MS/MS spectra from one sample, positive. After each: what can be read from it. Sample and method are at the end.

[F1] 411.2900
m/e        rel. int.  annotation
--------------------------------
148.004    999
339.232    595        C23H31O2+ (C4H8O lost)
321.221    402        C23H29O+ (C4H10O2 lost)
81.070     368        C6H9+
95.086     361        C7H11+
109.101    354        C8H13+
145.101    348        C11H13+
411.288    337        C27H39O3+ (precursor)
157.101    330        C12H13+
121.101    308
257.154    303        C17H21O2+
147.117    294        C11H15+
159.117    275        C12H15+
107.085    269        C8H11+
Which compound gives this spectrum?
Best ion formula, uncertain: C27H39O3+. Confidence 0.84. Elutes at 3.6 min.

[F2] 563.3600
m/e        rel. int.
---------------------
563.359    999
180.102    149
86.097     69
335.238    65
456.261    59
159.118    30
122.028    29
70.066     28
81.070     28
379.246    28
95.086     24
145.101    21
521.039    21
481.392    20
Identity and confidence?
Fragments with one fitting formula: 159.118 C12H15+, 145.101 C11H13+, 95.086 C7H11+, 86.097 C5H12N+, 81.070 C6H9+, 70.066 C4H8N+. No confident formula. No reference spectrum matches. Elutes at 3.1 min.

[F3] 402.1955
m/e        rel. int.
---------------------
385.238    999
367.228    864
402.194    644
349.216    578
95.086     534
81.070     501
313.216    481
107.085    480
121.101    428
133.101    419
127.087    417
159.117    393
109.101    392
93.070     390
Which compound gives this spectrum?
Fragments with one fitting formula: 159.117 C12H15+, 133.101 C10H13+, 109.101 C8H13+, 107.085 C8H11+, 95.086 C7H11+, 93.070 C7H9+, 81.070 C6H9+. No confident formula. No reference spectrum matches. Elutes at 2.9 min.

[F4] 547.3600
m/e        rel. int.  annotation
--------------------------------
547.365    999        C30H52NaO7+ (precursor)
529.355    90
180.102    52
379.246    38
109.101    30         C8H13+
530.354    28
81.070     27         C6H9+
107.086    25         C8H11+
95.085     16         C7H11+
511.338    14
133.101    14         C10H13+
116.071    14
363.250    14         C20H36NaO4+
147.117    13         C11H15+
What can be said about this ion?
Best ion formula, uncertain: C30H52NaO7+. Confidence 0.56. Elutes at 3.9 min.

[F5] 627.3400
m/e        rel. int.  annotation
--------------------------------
377.171    999        C19H25N2O6+
180.102    814        C10H14NO2+
502.254    424        C26H36N3O7+
466.234    372        C26H32N3O5+
126.092    313        C7H12NO+
309.181    297        C16H25N2O4+
378.172    208
291.170    192        C16H23N2O3+
484.245    181        C26H34N3O6+
359.160    158        C19H23N2O5+
503.258    148
83.086     145        C6H11+
303.170    132        C17H23N2O3+
591.320    124        C33H43N4O6+ (2 H2O lost)
Best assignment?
Likely formula C33H46N4O8 ([M+H]+, ion C33H47N4O8+). Likely class: Tetrapyrroles and derivatives. Confidence 0.89. Elutes at 3.7 min.

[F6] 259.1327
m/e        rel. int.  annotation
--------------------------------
186.104    999        C13H14O+•
242.212    492
259.133    478        C16H19O3+ (precursor)
224.201    396
199.112    189        C14H15O+ (C2H4O2 lost)
187.107    157
244.110    97
81.070     47         C6H9+
95.086     46         C7H11+
109.101    43         C8H13+
69.070     41         C5H9+
97.101     39
121.101    39
213.128    37
Identity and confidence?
Likely formula C16H18O3 ([M+H]+, ion C16H19O3+). Confidence 0.76. Elutes at 3.0 min.

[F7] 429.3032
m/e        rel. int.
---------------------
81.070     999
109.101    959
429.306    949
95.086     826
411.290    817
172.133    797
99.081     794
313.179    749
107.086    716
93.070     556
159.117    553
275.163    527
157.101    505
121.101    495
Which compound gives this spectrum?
Fragments with one fitting formula: 159.117 C12H15+, 157.101 C12H13+, 109.101 C8H13+, 107.086 C8H11+, 95.086 C7H11+, 93.070 C7H9+, 81.070 C6H9+. No confident formula. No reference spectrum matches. Elutes at 3.1 min.

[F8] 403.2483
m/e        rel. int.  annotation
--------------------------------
403.248    999        C24H35O5+ (precursor)
385.238    400        C24H33O4+ (H2O lost)
367.227    359        C24H31O3+ (2 H2O lost)
349.217    122        C24H29O2+ (3 H2O lost)
386.241    113
273.148    103        C17H21O3+
368.230    100
255.138    68         C17H19O2+
357.243    66         C23H33O3+ (CH2O2 lost)
93.070     63         C7H9+
339.232    62         C23H31O2+ (CH2O2 + H2O lost)
135.080    58         C9H11O+
95.086     48         C7H11+
201.127    44         C14H17O+
Annotation?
The ion is C24H35O5+. A better scan would help confirm this. Confidence 0.96. Elutes at 3.5 min.

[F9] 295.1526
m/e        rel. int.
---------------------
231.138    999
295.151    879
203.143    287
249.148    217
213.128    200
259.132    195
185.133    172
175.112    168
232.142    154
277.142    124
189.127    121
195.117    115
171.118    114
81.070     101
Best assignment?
Losses from the precursor: H2O to 277.142, 2 H2O to 259.132, CH2O2 to 249.148. Tentative formulas, best first: C16H23O5+ 0.83. Top candidate: [M+H]+ of C16H22O5. Under C16H23O5+: fragments: 259.132 C16H19O3+, 249.148 C15H21O3+, 231.138 C15H19O2+, 213.128 C15H17O+, 203.143 C14H19O+, 195.117 C15H15+, 189.127 C13H17O+, 185.133 C14H17+, 175.112 C12H15O+, 171.118 C13H15+, 81.070 C6H9+. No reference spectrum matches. Elutes at 3.0 min.

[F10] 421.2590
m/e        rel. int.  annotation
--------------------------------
421.258    999        C24H37O6+ (precursor)
385.238    849        C24H33O4+ (2 H2O lost)
403.248    711        C24H35O5+ (H2O lost)
367.227    629        C24H31O3+ (3 H2O lost)
234.149    554
161.096    416        C11H13O+
349.216    368        C24H29O2+ (H8O4 lost)
207.138    357        C13H19O2+
95.086     274        C7H11+
107.086    270        C8H11+
93.070     266        C7H9+
145.101    244        C11H13+
133.101    222        C10H13+
404.249    222
What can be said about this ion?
Best ion formula, uncertain: C24H37O6+. Confidence 0.50. Elutes at 3.0 min.

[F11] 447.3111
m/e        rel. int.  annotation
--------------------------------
180.102    999
81.070     576        C6H9+
429.303    576        C27H41O4+ (H2O lost)
109.101    517        C8H13+
411.289    463        C27H39O3+ (2 H2O lost)
333.207    426        C20H29O4+
168.102    411
95.086     387        C7H11+
107.086    374        C8H11+
121.101    369
154.061    368
393.280    363        C27H37O2+ (3 H2O lost)
99.080     333        C6H11O+
119.086    290        C9H11+
Identity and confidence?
The ion is C27H43O5+. Confidence 1.00. Elutes at 3.0 min.

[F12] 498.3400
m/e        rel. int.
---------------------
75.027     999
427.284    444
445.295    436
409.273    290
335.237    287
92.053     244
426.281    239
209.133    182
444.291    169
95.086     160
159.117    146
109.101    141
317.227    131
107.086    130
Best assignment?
Fragments with one fitting formula: 159.117 C12H15+, 109.101 C8H13+, 107.086 C8H11+, 95.086 C7H11+. No confident formula. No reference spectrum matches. Elutes at 3.6 min.

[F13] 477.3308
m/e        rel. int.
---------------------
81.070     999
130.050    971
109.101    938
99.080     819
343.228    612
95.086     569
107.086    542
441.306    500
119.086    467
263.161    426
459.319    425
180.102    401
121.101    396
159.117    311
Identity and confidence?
Losses from the precursor: H2O to 459.319. Fragments with one fitting formula: 159.117 C12H15+, 130.050 C5H8NO3+, 119.086 C9H11+, 109.101 C8H13+, 107.086 C8H11+, 95.086 C7H11+, 81.070 C6H9+. Tentative formulas, best first: C27H45N2O5+ 0.47. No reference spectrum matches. Elutes at 3.0 min.

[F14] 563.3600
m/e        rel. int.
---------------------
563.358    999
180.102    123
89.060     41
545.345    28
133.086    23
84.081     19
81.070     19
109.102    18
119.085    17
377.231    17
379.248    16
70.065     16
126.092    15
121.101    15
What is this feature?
Fragments with one fitting formula: 126.092 C7H12NO+, 119.085 C9H11+, 109.102 C8H13+, 89.060 C4H9O2+, 84.081 C5H10N+, 81.070 C6H9+, 70.065 C4H8N+. No confident formula. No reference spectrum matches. Elutes at 3.3 min.

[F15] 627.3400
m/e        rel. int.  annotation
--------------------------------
377.171    999        C19H25N2O6+
502.255    328        C26H36N3O7+
180.102    198        C10H14NO2+
378.175    169
359.160    138        C19H23N2O5+
466.234    137        C26H32N3O5+
484.245    90
503.257    80
126.092    72         C7H12NO+
83.086     59         C6H11+
319.165    56         C17H23N2O4+
301.154    48         C17H21N2O3+
299.138    46         C17H19N2O3+
55.055     43         C4H7+
Best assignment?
Best ion formula, uncertain: C33H47N4O8+. Confidence 0.63. Elutes at 3.2 min.

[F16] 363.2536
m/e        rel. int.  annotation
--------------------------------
327.232    999        C22H31O2+ (2 H2O lost)
299.236    993        C21H31O+ (CH2O2 + H2O lost)
271.205    554        C19H27O+ (C3H8O3 lost)
253.195    499        C19H25+
329.175    436
121.101    422
159.117    352        C12H15+
201.091    346
81.034     343        C5H5O+
281.226    310        C21H29+ (CH6O4 lost)
328.235    284
347.185    275
309.221    269        C22H29O+ (3 H2O lost)
126.022    259
Annotation?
Likely formula C22H34O4 ([M+H]+, ion C22H35O4+). Confidence 0.81. Elutes at 3.4 min.
Ranked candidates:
- Dinorhyocholic acid, CC(C(=O)O)C1CCC2C3C(O)C(O)C4CC(O)CCC4(C)C3CCC12C as [M+H-H2O]+ 0.12
- CC1C(=O)OC2CC3C4CCC5CC(O)C(O)CC5(C)C4CCC3(C)C21 as [M+H]+ 0.09
- CC(C(=O)O)C1CCC2C3CCC4CC(O)CCC4(C)C3C(=O)CC12C as [M+H]+ 0.08
- Dinoravicholic acid, CC(C(=O)O)C1C(O)CC2C3C(O)CC4CC(O)CCC4(C)C3CCC21C as [M+H-H2O]+ 0.07
- not listed 0.64

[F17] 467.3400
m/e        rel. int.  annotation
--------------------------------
180.102    999
413.305    940        C27H41O3+ (3 H2O lost)
344.174    936
395.296    780        C27H39O2+ (H8O4 lost)
377.285    727        C27H37O+ (H10O5 lost)
281.226    620
107.086    619        C8H11+
141.091    603        C8H13O2+
109.101    578        C8H13+
95.086     516        C7H11+
81.070     496        C6H9+
110.072    458
121.101    434
251.179    430        C19H23+
Which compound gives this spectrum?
Likely formula C27H46O6 ([M+H]+, ion C27H47O6+). Confidence 0.92. Elutes at 3.0 min.

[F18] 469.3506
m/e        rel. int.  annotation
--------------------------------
323.237    999
341.248    885
199.148    658        C15H19+
359.258    583
109.101    506        C8H13+
95.086     405        C7H11+
305.226    378
397.312    366        C27H41O2+ (H8O4 lost)
107.086    312        C8H11+
159.117    282        C12H15+
342.251    280
324.240    280
121.101    279
145.101    265        C11H13+
Best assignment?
Likely formula C27H48O6 ([M+H]+, ion C27H49O6+). A better scan would help confirm this. Confidence 0.80. Elutes at 3.8 min.

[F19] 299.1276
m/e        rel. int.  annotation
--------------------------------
133.065    999        C9H9O+
107.049    807        C7H7O+
203.143    348
263.164    235
245.153    234
263.106    190        C18H15O2+ (2 H2O lost)
216.183    149
281.116    124        C18H17O3+ (H2O lost)
134.068    124
145.101    119        C11H13+
253.195    115
217.159    114
133.101    108        C10H13+
149.060    95         C9H9O2+
Identity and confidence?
[M+H]+ of C18H18O4, probably Enterolactone, O=C1OCC(Cc2cccc(O)c2)C1Cc1cccc(O)c1. A better scan would help confirm this. Confidence 0.70. Elutes at 3.1 min.
Ranked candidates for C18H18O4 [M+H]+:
- Enterolactone, O=C1OCC(Cc2cccc(O)c2)C1Cc1cccc(O)c1 0.70
- 4,5-bis[(3-hydroxyphenyl)methyl]oxolan-3-one, O=C1COC(Cc2cccc(O)c2)C1Cc1cccc(O)c1 0.03
- not listed 0.27

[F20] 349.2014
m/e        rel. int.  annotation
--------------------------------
180.102    999
269.190    744        C19H25O+ (CH4O4 lost)
349.199    607        C20H29O5+ (precursor)
164.107    528
166.086    504
305.185    422
224.129    387
182.118    376
175.112    303        C12H15O+
331.188    279
285.185    279        C19H25O2+ (CH2O2 + H2O lost)
81.070     265        C6H9+
95.086     257        C7H11+
109.101    253        C8H13+
Annotation?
Best ion formula, uncertain: C20H29O5+. Confidence 0.79. Elutes at 3.4 min.

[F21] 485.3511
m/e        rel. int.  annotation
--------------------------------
413.306    999        C27H41O3+ (H8O4 lost)
395.295    947        C27H39O2+ (H10O5 lost)
109.101    568        C8H13+
81.070     547        C6H9+
377.285    543
107.086    479        C8H11+
125.096    431        C8H13O+
159.117    411        C12H15+
145.101    407        C11H13+
95.086     405        C7H11+
93.070     400        C7H9+
431.318    389        C27H43O4+ (3 H2O lost)
121.101    362
85.065     358        C5H9O+
Which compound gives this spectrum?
Best ion formula, uncertain: C27H49O7+. Confidence 0.59. Elutes at 3.2 min.

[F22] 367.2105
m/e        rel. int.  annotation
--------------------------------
367.209    999        C20H31O6+ (precursor)
322.176    390        C18H26O5+•
180.102    280
349.201    181        C20H29O5+ (H2O lost)
331.190    176        C20H27O4+ (2 H2O lost)
225.106    158
285.146    148
303.195    144        C19H27O3+ (CH2O2 + H2O lost)
285.184    131        C19H25O2+ (CH6O4 lost)
207.114    122
109.101    118        C8H13+
267.174    112        C19H23O+
179.118    112
269.190    110        C19H25O+ (CH6O5 lost)
Identity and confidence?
Best ion formula, uncertain: C20H31O6+. A better scan would help confirm this. Confidence 0.78. Elutes at 3.1 min.

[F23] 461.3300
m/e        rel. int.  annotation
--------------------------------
109.101    999        C8H13+
417.264    863        C25H37O5+ (C3H8 lost)
443.325    807
425.311    765
81.070     764        C6H9+
95.086     759        C7H11+
107.086    743        C8H11+
173.096    529        C12H13O+
121.101    480
145.101    423        C11H13+
119.086    409        C9H11+
69.070     407        C5H9+
147.117    388        C11H15+
133.101    386        C10H13+
What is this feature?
Best ion formula, uncertain: C28H45O5+. Confidence 0.54. Elutes at 3.7 min.

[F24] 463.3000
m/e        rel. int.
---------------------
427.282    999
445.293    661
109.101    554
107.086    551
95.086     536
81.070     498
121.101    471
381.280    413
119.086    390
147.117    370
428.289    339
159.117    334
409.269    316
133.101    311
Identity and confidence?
Losses from the precursor: 3 H2O to 409.269. Fragments with one fitting formula: 159.117 C12H15+, 147.117 C11H15+, 133.101 C10H13+, 119.086 C9H11+, 109.101 C8H13+, 107.086 C8H11+, 95.086 C7H11+, 81.070 C6H9+. Tentative formulas, best first: C22H43N2O8+ 0.33. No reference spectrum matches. Elutes at 3.9 min.

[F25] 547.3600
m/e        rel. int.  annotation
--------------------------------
547.363    999        C30H52NaO7+ (precursor)
180.102    95
483.225    59
379.247    50
361.238    43         C22H33O4+
95.086     34         C7H11+
529.351    32         C30H50NaO6+ (H2O lost)
107.086    26         C8H11+
109.102    25         C8H13+
81.070     15         C6H9+
93.070     15         C7H9+
484.231    15
465.217    15
145.102    13         C11H13+
Best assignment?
Likely formula C30H52O7 ([M+Na]+, ion C30H52NaO7+). A better scan would help confirm this. Confidence 0.75. Elutes at 3.6 min.

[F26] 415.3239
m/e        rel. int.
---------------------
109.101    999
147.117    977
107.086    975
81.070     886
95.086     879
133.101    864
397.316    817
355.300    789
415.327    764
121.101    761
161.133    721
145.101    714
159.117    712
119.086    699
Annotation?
Fragments with one fitting formula: 161.133 C12H17+, 159.117 C12H15+, 147.117 C11H15+, 145.101 C11H13+, 133.101 C10H13+, 119.086 C9H11+, 109.101 C8H13+, 107.086 C8H11+, 95.086 C7H11+, 81.070 C6H9+. Tentative formulas, best first: C24H47O3S+ 0.46. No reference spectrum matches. Elutes at 3.8 min.

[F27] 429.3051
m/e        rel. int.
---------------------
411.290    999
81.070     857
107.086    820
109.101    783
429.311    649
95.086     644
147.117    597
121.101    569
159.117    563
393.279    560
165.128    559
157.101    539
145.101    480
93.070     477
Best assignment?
Fragments with one fitting formula: 159.117 C12H15+, 157.101 C12H13+, 147.117 C11H15+, 145.101 C11H13+, 109.101 C8H13+, 107.086 C8H11+, 95.086 C7H11+, 93.070 C7H9+, 81.070 C6H9+. No confident formula. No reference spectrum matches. Elutes at 3.5 min.

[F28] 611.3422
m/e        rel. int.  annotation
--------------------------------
168.102    999        C9H14NO2+
293.186    557        C16H25N2O3+
150.091    327        C9H12NO+
180.102    188        C10H14NO2+
275.175    183        C16H23N2O2+
108.081    132        C7H10N+
294.189    95
194.081    85         C10H12NO3+
169.106    82
126.091    61         C7H12NO+
319.165    53         C17H23N2O4+
276.178    33
233.165    31
151.095    24
Best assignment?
Best ion formula, uncertain: C33H47N4O7+. Confidence 0.85. Elutes at 3.9 min.

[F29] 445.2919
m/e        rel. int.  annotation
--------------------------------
275.164    999        C17H23O3+
427.281    536
173.096    516        C12H13O+
257.153    426        C17H21O2+
95.086     402        C7H11+
109.101    379        C8H13+
107.086    346        C8H11+
81.070     337        C6H9+
409.270    326
121.101    287
133.101    267        C10H13+
119.086    265        C9H11+
145.101    258        C11H13+
391.265    249        C27H35O2+ (3 H2O lost)
What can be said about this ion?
Best ion formula, uncertain: C27H41O5+. Another ion of the same compound would help confirm this. Confidence 0.74. Elutes at 3.8 min.

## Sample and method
Source: Rattus norvegicus
Mass spectrometer: Q Exactive
Study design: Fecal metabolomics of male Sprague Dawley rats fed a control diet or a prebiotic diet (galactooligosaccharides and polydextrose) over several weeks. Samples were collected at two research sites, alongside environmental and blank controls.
Sample: material: feces
Project: ONR RatStudy
Accession: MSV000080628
